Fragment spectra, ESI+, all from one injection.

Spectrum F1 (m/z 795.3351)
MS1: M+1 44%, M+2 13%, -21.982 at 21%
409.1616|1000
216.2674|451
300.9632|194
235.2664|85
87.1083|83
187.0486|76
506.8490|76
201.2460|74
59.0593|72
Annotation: The ion is C44H52NaO12+. Another ion of the same compound would help confirm this. RT 382 s. CE 40.

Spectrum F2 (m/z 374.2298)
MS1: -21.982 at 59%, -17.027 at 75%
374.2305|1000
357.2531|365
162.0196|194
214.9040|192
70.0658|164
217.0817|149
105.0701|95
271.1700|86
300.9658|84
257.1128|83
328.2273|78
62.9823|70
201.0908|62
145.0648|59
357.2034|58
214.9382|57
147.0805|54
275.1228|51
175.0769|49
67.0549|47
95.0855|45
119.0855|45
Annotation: Mass differences fit NH3 to 357.2034. By mass alone: 119.0855 C9H11+, 105.0701 C8H9+, 95.0855 C7H11+, 70.0658 C4H8N+, 67.0549 C5H7+. RT 382 s. CE 40.

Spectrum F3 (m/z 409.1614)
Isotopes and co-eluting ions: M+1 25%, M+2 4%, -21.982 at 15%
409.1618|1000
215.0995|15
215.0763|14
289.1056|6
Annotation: The ion is C22H26NaO6+. Another ion of the same compound would help confirm this. RT 382 s. CE 40.

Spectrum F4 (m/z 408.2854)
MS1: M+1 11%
376.2593|1000 "C21H34N3O3+ (loss of CH4O)"
289.1045|442
57.0707|163 "C4H9+"
302.1839|92
209.1291|72 "C11H17N2O2+ (loss of C11H21NO2)"
394.1410|62
377.2635|61
293.1809|60
292.2018|57 "C16H26N3O2+ (loss of C6H12O2)"
275.1752|44 "C16H23N2O2+ (loss of C6H15NO2)"
Annotation: Best ion formula, uncertain: C22H38N3O4+. RT 383 s. CE 40.

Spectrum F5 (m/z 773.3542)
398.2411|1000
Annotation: Best ion formula, uncertain: C44H53O12+. Another ion of the same compound would help confirm this. Much of the strong signal is not assigned to this ion. The spectrum may be mixed. RT 383 s. CE 40.

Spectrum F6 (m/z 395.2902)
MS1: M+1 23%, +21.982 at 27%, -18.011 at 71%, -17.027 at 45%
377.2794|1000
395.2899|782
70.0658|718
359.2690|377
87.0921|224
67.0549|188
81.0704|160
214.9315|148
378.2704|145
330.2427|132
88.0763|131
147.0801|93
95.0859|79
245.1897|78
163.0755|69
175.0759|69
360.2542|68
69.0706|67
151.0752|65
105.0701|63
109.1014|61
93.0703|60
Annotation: Ion C22H39N2O4+, likely [M+H]+ of C22H38N2O4; structure open. RT 383 s. CE 40.

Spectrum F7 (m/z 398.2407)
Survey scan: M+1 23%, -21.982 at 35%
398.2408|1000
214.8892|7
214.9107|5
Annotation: The ion is C21H33N3NaO3+. Another ion of the same compound would help confirm this. RT 383 s. CE 40.

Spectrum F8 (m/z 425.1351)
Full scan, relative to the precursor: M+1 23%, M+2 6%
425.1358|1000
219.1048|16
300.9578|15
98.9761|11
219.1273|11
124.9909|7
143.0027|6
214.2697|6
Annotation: Best ion formula, uncertain: C22H26KO6+. Another ion of the same compound would help confirm this. RT 383 s. CE 40.

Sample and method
Source: Triticum aestivum
MS platform: Thermo Q Exactive HF-X Orbitrap
This injection: material: grain; method: positive polarity, C18; strain: Zhoumai 22; extract: 80% methanol; chromatography: Reversed phase; Thermo Hypersil GOLD C18 (100 x 2.1mm, 1.9um); sample source: wheat grains
Dataset: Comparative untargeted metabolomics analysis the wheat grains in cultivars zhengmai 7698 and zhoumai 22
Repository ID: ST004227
